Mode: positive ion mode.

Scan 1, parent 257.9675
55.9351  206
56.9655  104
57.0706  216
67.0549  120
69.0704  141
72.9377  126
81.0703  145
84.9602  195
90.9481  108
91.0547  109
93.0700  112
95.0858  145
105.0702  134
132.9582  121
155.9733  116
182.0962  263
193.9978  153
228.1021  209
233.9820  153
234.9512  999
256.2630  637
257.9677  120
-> Fragments with one fitting formula: 57.0706 C4H9+. Eluted at 6.7 min.

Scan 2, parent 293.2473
55.0549  255 C4H7+
57.0705  119 C4H9+
67.0548  795 C5H7+
69.0704  404 C5H9+
79.0547  198 C6H7+
81.0703  999 C6H9+
83.0859  270 C6H11+
91.0546  137 C7H7+
93.0702  249 C7H9+
95.0858  828 C7H11+
97.1015  186 C7H13+
105.0701  148 C8H9+
107.0857  175 C8H11+
109.1013  398 C8H13+
119.0855  138 C9H11+
121.1013  182
123.1169  218 C9H15+
133.1011  134 C10H13+
135.1168  143 C10H15+
245.2259  277 C18H29+ (CH4O2 lost)
263.2364  298 C18H31O+ (CH2O lost)
293.2464  190 C19H33O2+ (precursor)
-> Tentatively the lipid FA 18:3 methyl ester (C19H32O2, [M+H]+). Estimated probability 0.82. Eluted at 6.7 min.

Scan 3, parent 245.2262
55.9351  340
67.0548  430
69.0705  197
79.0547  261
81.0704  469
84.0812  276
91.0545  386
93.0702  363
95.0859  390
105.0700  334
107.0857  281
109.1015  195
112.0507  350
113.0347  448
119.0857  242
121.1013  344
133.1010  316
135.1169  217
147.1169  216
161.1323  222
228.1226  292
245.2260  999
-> Fragments with one fitting formula: 161.1323 C12H17+, 147.1169 C11H15+, 135.1169 C10H15+, 133.1010 C10H13+, 119.0857 C9H11+, 109.1015 C8H13+, 107.0857 C8H11+, 105.0700 C8H9+, 95.0859 C7H11+, 93.0702 C7H9+, 91.0545 C7H7+, 81.0704 C6H9+, 79.0547 C6H7+, 69.0705 C5H9+, 67.0548 C5H7+. Eluted at 6.6 min.

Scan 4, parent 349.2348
55.0549  37 C4H7+
57.0705  25 C4H9+
67.0548  94 C5H7+
69.0704  46 C5H9+
79.0546  60 C6H7+
81.0703  105 C6H9+
84.9600  18
91.0546  51 C7H7+
93.0703  65 C7H9+
95.0857  101 C7H11+
99.0808  20 C6H11O+
105.0701  45 C8H9+
107.0855  55 C8H11+
121.1009  60
136.0478  23
136.0617  116
179.1424  21
226.8944  24
277.2159  60 C18H29O2+ (CH5NaO2 lost)
347.2183  23
347.2931  45
349.2342  999 C19H34NaO4+ (precursor)
-> Likely formula C19H34O4 ([M+Na]+, ion C19H34NaO4+). Estimated probability 0.87. Eluted at 6.6 min.

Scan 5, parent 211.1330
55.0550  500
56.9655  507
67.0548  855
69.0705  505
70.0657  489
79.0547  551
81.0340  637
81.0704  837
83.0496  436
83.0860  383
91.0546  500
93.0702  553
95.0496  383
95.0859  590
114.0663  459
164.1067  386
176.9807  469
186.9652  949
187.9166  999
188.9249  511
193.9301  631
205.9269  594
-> Fragments with one fitting formula: 95.0859 C7H11+, 95.0496 C6H7O+, 93.0702 C7H9+, 91.0546 C7H7+, 83.0860 C6H11+, 83.0496 C5H7O+, 81.0704 C6H9+, 81.0340 C5H5O+, 79.0547 C6H7+, 69.0705 C5H9+, 67.0548 C5H7+, 55.0550 C4H7+. Eluted at 6.7 min.

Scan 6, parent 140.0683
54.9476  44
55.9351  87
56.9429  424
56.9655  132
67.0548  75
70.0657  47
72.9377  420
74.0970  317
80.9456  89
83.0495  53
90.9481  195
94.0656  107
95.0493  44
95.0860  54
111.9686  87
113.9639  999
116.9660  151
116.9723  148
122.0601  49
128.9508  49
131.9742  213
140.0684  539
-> Reads as inorganic or metal-containing ion. This scan alone may not settle the call. Estimated probability 0.78. Eluted at 6.7 min.

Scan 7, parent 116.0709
55.0550  87 C4H7+ (CH3NO2 lost)
59.0498  100 C3H7O+ (C2H3NO lost)
70.0657  999 C4H8N+ (CH2O2 lost)
71.0690  44
72.0813  785 C4H10N+ (CO2 lost)
87.0444  122 C4H7O2+ (CH3N lost)
114.0550  50
114.0663  306
114.0915  113
116.0707  225 C5H10NO2+ (precursor)
-> [M+H]+ of C5H9NO2; best candidate, uncertain: Proline, O=C(O)C1CCCN1. Estimated probability 0.68. Eluted at 6.7 min.
Candidates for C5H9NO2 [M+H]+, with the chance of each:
68% Proline, O=C(O)C1CCCN1
4% 2-imino-3-methylbutanoic acid, CC(C)C(=N)C(=O)O
3% 2-(prop-1-enylamino)acetic acid, CC=CNCC(=O)O
25% not listed

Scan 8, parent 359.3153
55.0549  456 C4H7+
57.0706  999 C4H9+
67.0548  604 C5H7+
69.0705  647 C5H9+
71.0861  674 C5H11+
79.0548  311 C6H7+
81.0704  974 C6H9+
83.0861  503 C6H11+
85.1016  381 C6H13+
93.0703  217 C7H9+
95.0859  874 C7H11+
97.1015  364 C7H13+
107.0856  190 C8H11+
109.1014  454 C8H13+
111.1168  179 C8H15+
121.1014  265
135.1169  262 C10H15+
247.2414  159
266.2570  254
339.2894  180
340.2909  241
341.3036  543
-> Likely the lipid MG 18:0 (C21H42O4, [M+H]+). Estimated probability 0.90. Eluted at 6.7 min.

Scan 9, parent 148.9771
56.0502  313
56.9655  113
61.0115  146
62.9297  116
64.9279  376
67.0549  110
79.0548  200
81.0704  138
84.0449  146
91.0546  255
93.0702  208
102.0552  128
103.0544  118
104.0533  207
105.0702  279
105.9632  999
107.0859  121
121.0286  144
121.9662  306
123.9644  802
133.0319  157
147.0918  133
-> Reads as inorganic or metal-containing ion. This scan alone may not settle the call. Estimated probability 0.78. Eluted at 6.7 min.

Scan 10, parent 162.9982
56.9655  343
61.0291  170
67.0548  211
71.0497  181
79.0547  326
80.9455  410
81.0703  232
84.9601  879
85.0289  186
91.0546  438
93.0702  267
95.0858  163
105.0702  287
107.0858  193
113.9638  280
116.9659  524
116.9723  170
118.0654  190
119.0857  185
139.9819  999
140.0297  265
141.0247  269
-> Reads as inorganic or metal-containing ion. This scan alone may not settle the call. Estimated probability 0.78. Eluted at 6.6 min.

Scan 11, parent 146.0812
53.0393  60 C4H5+ (C2H7NO3 lost)
55.0186  48 C3H3O+ (C3H9NO2 lost)
57.0343  56 C3H5O+ (C3H7NO2 lost)
62.9297  155
64.9279  81
71.0497  331 C4H7O+ (C2H5NO2 lost)
81.0341  99 C5H5O+ (CH7NO2 lost)
85.0289  45 C4H5O2+ (C2H7NO lost)
99.0444  999 C5H7O2+ (CH5NO lost)
100.0477  63
103.9559  58
121.9663  402
122.0194  111
123.9644  224
127.0390  221
-> Best ion formula, uncertain: C6H12NO3+. Estimated probability 0.76. Eluted at 6.6 min.

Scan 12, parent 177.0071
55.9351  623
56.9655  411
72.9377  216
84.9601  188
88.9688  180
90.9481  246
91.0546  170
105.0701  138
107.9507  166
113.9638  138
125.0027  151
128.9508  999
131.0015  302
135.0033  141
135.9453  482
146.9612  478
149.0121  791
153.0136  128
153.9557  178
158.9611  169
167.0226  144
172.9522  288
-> Reads as iron adduct ion (FeC2H9N4O2+). Estimated probability 0.94. Eluted at 6.6 min.

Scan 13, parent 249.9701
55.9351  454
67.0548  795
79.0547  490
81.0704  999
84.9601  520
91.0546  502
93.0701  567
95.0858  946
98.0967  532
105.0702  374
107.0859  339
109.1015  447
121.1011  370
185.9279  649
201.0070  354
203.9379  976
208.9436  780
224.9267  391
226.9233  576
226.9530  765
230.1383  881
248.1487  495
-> Reads as inorganic or metal-containing ion. This scan alone may not settle the call. Estimated probability 0.78. Eluted at 6.6 min.

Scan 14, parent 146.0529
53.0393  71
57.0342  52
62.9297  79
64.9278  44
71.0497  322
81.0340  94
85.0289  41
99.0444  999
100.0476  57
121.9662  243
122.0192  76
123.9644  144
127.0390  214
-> Ion formula C6H9O4+; adduct and structure open. The selected precursor is its M+1 isotope peak. Estimated probability 0.97. Eluted at 6.7 min.

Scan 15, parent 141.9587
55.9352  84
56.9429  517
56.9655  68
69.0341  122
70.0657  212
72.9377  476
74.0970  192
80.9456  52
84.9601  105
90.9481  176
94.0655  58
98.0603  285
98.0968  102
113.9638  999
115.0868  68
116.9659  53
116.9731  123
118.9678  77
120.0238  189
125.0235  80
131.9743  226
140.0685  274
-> Reads as iron adduct ion (FeC3H4NO2+). Estimated probability 0.97. Eluted at 6.6 min.

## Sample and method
Species: Mus musculus
Acquired on: Q Exactive Plus
Method: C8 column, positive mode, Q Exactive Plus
Time: 17 days after infection
Health: healthy
Strain: C3H/HeJ
Material: oesophagus
Treatment: uninfected, no treatment
Title: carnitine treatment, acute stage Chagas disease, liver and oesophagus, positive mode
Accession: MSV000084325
